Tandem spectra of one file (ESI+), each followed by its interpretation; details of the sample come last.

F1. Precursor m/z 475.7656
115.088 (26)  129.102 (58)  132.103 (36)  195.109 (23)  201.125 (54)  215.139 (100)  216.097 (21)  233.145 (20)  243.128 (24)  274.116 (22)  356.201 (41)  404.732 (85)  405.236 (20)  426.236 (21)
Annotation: By mass alone: 132.103 C6H14NO2+, 115.088 C5H11N2O+. It comes off at 2.9 min.

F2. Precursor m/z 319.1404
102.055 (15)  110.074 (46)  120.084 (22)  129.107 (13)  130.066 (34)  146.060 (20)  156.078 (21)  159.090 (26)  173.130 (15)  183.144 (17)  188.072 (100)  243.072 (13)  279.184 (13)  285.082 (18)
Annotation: By mass alone: 130.066 C9H8N+, 102.055 C4H8NO2+. Often a marker: 130.066 (indole methylene); isomers are possible. It comes off at 2.9 min.

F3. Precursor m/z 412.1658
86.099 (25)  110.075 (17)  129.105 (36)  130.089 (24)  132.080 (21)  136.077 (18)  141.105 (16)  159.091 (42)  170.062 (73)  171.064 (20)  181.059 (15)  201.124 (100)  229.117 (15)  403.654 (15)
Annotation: Unassigned. It comes off at 3.0 min.

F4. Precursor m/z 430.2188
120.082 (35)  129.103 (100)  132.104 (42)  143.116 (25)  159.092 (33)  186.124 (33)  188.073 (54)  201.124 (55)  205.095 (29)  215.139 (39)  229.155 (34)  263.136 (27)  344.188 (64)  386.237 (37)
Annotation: By mass alone: 159.092 C10H11N2+, 129.103 C6H13N2O+, 120.082 C8H10N+. Often a marker: 159.092 (tryptophan immonium), 120.082 (phenylalanine immonium); isomers are possible. It comes off at 3.5 min.

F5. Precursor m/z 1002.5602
373.187 (32) [C18H29O8+]  428.240 (13) [C32H30N+]  486.270 (21) [C24H40NO9+]  543.302 (13)  630.376 (16) [C28H56NO14+]  687.344 (25) [C30H55O17+]  782.420 (49) [C36H64NO17+]  800.431 (28) [C36H66NO18+]  801.432 (19) [C40H65O16+]  816.459 (20) [C37H70NO18+]  895.506 (12) [C47H75O16+]  913.515 (45) [C47H77O17+ (loss of C3H7NO2)]  914.515 (12)  1002.561 (100) [precursor]
Annotation: Best ion formula, uncertain: C50H84NO19+. (p = 0.57). It comes off at 4.3 min.

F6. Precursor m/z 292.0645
123.002 (6)  128.063 (5)  129.072 (13)  158.977 (100) [C7H5Cl2+]  159.982 (8)  160.974 (47)
Annotation: Best ion formula, uncertain: C16H16Cl2N+. This ion alone may not settle the call. (p = 0.57). It comes off at 4.9 min.

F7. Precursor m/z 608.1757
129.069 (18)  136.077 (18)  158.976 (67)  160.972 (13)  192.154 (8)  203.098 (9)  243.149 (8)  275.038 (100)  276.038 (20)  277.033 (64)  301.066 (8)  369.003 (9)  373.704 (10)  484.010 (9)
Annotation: By mass alone: 136.077 C8H10NO+. Often a marker: 136.077 (tyrosine immonium); isomers are possible. It comes off at 5.1 min.

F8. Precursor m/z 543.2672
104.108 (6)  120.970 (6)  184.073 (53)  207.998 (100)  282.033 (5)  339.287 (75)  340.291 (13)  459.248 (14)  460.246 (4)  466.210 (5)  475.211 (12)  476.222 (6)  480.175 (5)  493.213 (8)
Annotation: Neutral losses: C5H8 to 475.211. By mass alone: 104.108 C5H14NO+. It comes off at 6.7 min.

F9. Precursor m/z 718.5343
133.069 (9)  184.072 (100)  185.072 (15)  239.236 (12)  282.286 (8)  339.294 (20) [C24H37N+•]  360.332 (9)  367.324 (11) [C23H43O3+]  536.240 (8)  550.243 (10)  577.516 (93)  577.618 (8)  578.517 (36)  579.532 (17)
Annotation: Ion formula C39H77NO8P+; adduct and structure open. Likely class: Glycerophospholipids. (p = 1.00). It comes off at 6.9 min.

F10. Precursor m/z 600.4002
140.068 (13)  158.088 (8)  179.068 (7)  184.074 (100)  285.295 (6)  297.094 (8)  301.024 (8)  309.165 (7)  320.198 (9) [C15H31NO4P+]  341.298 (25)  345.237 (7)  357.951 (10)  463.000 (7)  527.778 (9)
Annotation: Best ion formula, uncertain: C32H59NO7P+. (p = 0.90). It comes off at 7.4 min.

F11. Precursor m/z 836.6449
146.981 (11)  184.073 (100)  185.073 (8)  361.267 (15)  363.285 (7)  575.501 (8)  651.534 (15) [C36H76O7P+]  652.596 (9)  653.537 (16)  655.564 (7)  695.622 (7)  696.626 (6)  776.599 (7) [C46H83NO6P+ (loss of C3H8O)]  834.601 (9)
Annotation: Best ion formula, uncertain: C49H91NO7P+. This scan alone may not settle the call. (p = 0.68). It comes off at 8.7 min.

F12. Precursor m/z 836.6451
146.984 (14) [C4H4O4P+]  184.073 (100)  208.000 (6)  361.274 (11) [C23H37O3+]  651.522 (6)  652.603 (6) [C44H78NO2+]  653.552 (9)  695.633 (10) [C47H83O3+]  776.593 (6)  777.530 (7)  778.555 (5)  832.582 (5)  833.571 (6)  834.592 (13)
Annotation: Best ion formula, uncertain: C49H91NO7P+. (p = 0.75). It comes off at 9.6 min.

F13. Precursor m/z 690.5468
184.074 (100)  185.077 (4)  337.273 (12) [C21H37O3+]  339.290 (10) [C21H39O3+]  364.261 (5) [C18H39NO4P+]  638.452 (9)
Annotation: Likely the lipid PC O-30:1 (C38H76NO7P, [M+H]+). This scan alone may not settle the call. (p = 0.87). It comes off at 10.3 min.

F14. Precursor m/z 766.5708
146.983 (12) [C2H5NaO4P+]  164.009 (9) [C2H8NNaO4P+]  184.074 (100)  185.078 (7)  605.552 (4)  625.507 (4)  707.497 (11) [C39H73NaO7P+ (loss of C3H9N)]  708.495 (4) [C38H72NNaO7P+ (loss of C4H10)]  709.514 (16) [C39H75NaO7P+ (loss of C3H7N)]  710.519 (9)  766.570 (14) [precursor]
Annotation: Best ion formula, uncertain: C42H82NNaO7P+. (p = 0.57). It comes off at 10.3 min.

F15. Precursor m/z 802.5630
120.969 (11) [C2H2O4P+]  131.087 (6) [C10H11+]  146.980 (10)  184.074 (100)  184.107 (7)  361.284 (18)  441.214 (7)  597.488 (6)  601.525 (10)  623.506 (24)  624.501 (9)  747.504 (8)  747.811 (7)  758.528 (7)
Annotation: Best ion formula, uncertain: C45H82NNaO7P+. This ion alone may not settle the call. (p = 0.73). It comes off at 11.8 min.

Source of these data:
Species: Homo sapiens
Instrument: maXis
Study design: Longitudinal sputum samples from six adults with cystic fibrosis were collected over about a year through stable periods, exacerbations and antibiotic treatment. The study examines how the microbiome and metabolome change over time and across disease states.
Sample metadata: method: Bruker maXis Impact II, C18 reversed-phase LC-MS/MS; extract: ethyl acetate and methanol; material: sputum; clinical group: cystic fibrosis
Study: Longitudinal CF Sputum Samples
MassIVE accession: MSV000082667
